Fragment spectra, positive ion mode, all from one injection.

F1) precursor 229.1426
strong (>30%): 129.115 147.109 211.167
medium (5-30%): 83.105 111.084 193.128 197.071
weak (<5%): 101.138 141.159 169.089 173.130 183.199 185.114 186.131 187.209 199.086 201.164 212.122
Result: The ion is C12H21O4+. A better scan would help confirm this. Much of the strong signal is not assigned to this ion. RT 9.9 min.

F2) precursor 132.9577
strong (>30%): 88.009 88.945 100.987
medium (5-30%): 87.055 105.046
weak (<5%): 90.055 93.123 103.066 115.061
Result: Likely inorganic or metal-containing ion. A better scan would help confirm this. RT 9.9 min.

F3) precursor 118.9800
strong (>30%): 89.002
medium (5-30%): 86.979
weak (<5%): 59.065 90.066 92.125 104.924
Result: Likely inorganic or metal-containing ion. A better scan would help confirm this. RT 9.9 min.

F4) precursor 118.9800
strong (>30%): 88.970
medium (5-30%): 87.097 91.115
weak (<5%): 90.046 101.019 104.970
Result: Likely inorganic or metal-containing ion. A better scan would help confirm this. RT 9.9 min.

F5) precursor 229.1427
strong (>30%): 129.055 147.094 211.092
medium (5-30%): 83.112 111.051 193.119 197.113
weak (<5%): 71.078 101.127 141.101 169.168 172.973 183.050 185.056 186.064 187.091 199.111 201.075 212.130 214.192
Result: Tentative composition C12H21O4+. A better scan would help confirm this. Much of the strong signal is not assigned to this ion. RT 9.9 min.

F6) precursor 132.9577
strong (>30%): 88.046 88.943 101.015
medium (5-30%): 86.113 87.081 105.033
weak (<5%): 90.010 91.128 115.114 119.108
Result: Likely inorganic or metal-containing ion. A better scan would help confirm this. RT 9.9 min.

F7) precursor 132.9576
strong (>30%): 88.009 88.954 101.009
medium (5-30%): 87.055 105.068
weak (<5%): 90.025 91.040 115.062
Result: Likely inorganic or metal-containing ion. A better scan would help confirm this. RT 9.9 min.

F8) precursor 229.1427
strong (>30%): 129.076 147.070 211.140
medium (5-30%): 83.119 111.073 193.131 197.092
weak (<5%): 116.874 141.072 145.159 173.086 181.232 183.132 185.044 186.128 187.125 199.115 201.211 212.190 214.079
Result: The ion is C12H21O4+. A better scan would help confirm this. Much of the strong signal is not assigned to this ion. RT 9.9 min.

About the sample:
Species: Homo sapiens
Acquired on: LTQ Orbitrap Velos (Thermo Scientific)
Run details: material: maternal plasma
Study: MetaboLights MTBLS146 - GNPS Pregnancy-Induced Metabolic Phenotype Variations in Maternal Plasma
